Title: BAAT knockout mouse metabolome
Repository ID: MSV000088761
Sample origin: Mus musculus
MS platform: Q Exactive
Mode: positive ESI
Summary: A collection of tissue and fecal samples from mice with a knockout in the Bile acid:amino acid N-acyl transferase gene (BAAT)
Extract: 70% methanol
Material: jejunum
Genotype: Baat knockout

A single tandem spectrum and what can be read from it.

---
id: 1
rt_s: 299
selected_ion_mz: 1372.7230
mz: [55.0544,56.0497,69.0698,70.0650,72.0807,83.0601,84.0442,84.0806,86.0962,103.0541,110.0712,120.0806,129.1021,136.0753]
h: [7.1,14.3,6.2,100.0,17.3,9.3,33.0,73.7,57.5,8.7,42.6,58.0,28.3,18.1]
label: ["C4H7+","C3H6N+","C5H9+","C4H8N+","C4H10N+","C4H7N2+","C4H6NO+","C5H10N+","C5H12N+","C8H7+","C5H8N3+","C8H10N+","C6H13N2O+","C8H10NO+"]
Interpretation: Ion formula probably C64H114N3O24S2+. This ion alone may not settle the call.
